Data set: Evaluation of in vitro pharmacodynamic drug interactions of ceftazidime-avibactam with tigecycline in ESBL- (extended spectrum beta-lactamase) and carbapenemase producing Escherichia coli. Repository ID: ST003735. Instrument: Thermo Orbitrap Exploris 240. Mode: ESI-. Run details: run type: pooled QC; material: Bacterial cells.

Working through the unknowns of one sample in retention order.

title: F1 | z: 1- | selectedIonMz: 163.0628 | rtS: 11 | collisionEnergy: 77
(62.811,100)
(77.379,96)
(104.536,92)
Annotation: The ion is C7H7N4O-. This scan alone may not settle the call. Much of the strong signal is not assigned to this ion.

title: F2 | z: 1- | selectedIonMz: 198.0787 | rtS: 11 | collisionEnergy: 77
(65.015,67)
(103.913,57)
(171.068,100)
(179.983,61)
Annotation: Likely formula C10H9N5 ([M-H]-, ion C10H8N5-). Confidence 0.72.
Annotated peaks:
  65.015 C3HN2-
  171.068 C9H7N4- (HCN lost)

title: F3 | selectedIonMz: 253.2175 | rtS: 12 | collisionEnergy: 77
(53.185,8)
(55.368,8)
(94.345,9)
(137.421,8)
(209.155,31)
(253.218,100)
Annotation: The ion is C16H29O2-. This scan alone may not settle the call.

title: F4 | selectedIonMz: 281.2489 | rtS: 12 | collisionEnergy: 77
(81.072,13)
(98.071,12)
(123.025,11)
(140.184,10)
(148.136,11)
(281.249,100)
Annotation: The ion is C18H33O2-.

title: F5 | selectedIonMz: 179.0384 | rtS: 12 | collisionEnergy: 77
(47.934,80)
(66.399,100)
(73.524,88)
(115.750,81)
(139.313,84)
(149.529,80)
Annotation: Best ion formula, uncertain: C6H11O4S-. This scan alone may not settle the call. Much of the strong signal is not assigned to this ion.

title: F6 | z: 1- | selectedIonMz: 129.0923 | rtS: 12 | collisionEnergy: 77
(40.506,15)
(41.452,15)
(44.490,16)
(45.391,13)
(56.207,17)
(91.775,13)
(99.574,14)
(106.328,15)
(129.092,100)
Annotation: The ion is C7H13O2-. This scan alone may not settle the call. Much of the strong signal is not assigned to this ion.

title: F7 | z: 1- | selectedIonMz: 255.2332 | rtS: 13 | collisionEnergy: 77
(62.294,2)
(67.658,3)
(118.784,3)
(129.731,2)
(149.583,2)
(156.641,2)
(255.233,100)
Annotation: Best ion formula, uncertain: C16H31O2-. This scan alone may not settle the call.

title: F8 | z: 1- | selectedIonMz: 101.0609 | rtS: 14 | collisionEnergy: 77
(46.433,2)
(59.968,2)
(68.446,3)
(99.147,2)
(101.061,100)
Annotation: Best ion formula, uncertain: C5H9O2-. This scan alone may not settle the call.

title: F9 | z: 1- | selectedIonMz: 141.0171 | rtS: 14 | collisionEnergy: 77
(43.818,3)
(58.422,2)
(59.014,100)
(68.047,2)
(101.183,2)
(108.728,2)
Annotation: Likely salt cluster ion: C4H6O4Na-. This scan alone may not settle the call. Confidence 0.95.

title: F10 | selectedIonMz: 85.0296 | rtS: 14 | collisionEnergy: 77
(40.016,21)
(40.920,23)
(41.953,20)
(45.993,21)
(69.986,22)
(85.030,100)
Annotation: Best ion formula, uncertain: C4H5O2-.

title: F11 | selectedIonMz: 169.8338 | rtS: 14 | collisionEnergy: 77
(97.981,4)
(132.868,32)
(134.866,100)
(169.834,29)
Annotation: Reads as inorganic or metal-containing ion. This scan alone may not settle the call. Confidence 0.77.

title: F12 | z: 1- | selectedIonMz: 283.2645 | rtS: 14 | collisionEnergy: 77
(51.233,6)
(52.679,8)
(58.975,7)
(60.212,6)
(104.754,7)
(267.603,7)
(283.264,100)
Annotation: The ion is C18H35O2-. This scan alone may not settle the call.

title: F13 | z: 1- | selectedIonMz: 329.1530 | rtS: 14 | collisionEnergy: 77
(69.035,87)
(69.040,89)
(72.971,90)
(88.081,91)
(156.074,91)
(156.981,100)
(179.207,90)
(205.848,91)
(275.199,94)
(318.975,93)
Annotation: Best ion formula, uncertain: C17H26ClO4-. This scan alone may not settle the call. Much of the strong signal is not assigned to this ion.

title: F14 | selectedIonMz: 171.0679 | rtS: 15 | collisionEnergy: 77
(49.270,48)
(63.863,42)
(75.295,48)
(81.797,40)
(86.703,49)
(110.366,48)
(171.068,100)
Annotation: The ion is C9H7N4-. This scan alone may not settle the call.

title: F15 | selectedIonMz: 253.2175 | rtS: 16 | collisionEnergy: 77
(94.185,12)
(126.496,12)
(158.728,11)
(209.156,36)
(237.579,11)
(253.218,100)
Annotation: The ion is C16H29O2-. This scan alone may not settle the call.

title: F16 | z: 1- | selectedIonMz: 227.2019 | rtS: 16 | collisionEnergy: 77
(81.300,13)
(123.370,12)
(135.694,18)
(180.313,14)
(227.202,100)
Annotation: The ion is C14H27O2-. This scan alone may not settle the call.

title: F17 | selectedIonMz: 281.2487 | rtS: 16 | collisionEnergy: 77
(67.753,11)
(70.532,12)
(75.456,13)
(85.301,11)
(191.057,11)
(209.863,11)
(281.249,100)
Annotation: The ion is C18H33O2-. This scan alone may not settle the call.

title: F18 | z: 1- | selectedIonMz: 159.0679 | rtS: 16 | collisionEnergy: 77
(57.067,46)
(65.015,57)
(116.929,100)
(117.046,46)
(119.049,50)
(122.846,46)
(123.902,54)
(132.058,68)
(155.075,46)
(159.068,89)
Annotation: Best ion formula, uncertain: C8H7N4-. This scan alone may not settle the call. The spectrum may be mixed.

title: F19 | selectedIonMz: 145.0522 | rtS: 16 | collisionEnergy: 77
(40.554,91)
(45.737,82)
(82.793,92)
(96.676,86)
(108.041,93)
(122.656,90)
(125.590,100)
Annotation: The ion is C7H5N4-. This scan alone may not settle the call. Much of the strong signal is not assigned to this ion.

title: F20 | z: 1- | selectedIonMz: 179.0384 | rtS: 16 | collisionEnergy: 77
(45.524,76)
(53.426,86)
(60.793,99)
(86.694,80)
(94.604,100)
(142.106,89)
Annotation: Best ion formula, uncertain: C6H11O4S-. This scan alone may not settle the call. Much of the strong signal is not assigned to this ion.

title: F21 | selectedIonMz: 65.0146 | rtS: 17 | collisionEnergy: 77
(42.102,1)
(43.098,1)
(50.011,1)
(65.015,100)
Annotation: The ion is C3HN2-. This scan alone may not settle the call.

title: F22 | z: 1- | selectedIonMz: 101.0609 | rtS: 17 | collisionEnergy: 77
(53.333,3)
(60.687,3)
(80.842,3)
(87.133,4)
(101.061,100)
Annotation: The ion is C5H9O2-. This scan alone may not settle the call.

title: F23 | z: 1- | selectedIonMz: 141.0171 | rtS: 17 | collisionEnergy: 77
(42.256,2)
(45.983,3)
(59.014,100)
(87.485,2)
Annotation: Likely salt cluster ion: C4H6O4Na-. This scan alone may not settle the call. Confidence 0.95.

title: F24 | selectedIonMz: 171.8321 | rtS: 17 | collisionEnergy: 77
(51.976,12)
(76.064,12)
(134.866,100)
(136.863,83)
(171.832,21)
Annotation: Reads as inorganic or metal-containing ion. This scan alone may not settle the call. Confidence 0.78.

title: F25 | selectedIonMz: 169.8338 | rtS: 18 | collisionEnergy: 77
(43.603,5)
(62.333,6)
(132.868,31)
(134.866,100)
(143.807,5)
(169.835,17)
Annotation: Reads as inorganic or metal-containing ion. This scan alone may not settle the call. Confidence 0.77.

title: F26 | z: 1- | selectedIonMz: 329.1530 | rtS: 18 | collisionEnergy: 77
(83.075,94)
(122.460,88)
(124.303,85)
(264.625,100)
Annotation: Best ion formula, uncertain: C17H26ClO4-. This scan alone may not settle the call. Much of the strong signal is not assigned to this ion.

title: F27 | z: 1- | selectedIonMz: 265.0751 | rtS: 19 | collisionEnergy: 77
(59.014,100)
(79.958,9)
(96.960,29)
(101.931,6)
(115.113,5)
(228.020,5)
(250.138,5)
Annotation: Best ion formula, uncertain: C10H17O6S-. This scan alone may not settle the call. Confidence 0.85.
Annotated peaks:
  59.014 C2H3O2-
  96.960 HO4S-
  115.113 C7H15O-

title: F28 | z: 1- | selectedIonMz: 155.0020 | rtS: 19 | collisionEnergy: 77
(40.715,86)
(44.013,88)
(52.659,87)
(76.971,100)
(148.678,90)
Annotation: Best ion formula, uncertain: C3H7O5S-. This scan alone may not settle the call.

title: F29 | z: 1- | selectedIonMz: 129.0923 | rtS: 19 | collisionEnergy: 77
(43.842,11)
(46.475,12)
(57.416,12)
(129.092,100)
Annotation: The ion is C7H13O2-. This scan alone may not settle the call.

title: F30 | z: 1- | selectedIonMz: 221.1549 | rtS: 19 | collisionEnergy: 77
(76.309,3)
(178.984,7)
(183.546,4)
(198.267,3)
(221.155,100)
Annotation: Best ion formula, uncertain: C14H21O2-. This scan alone may not settle the call.
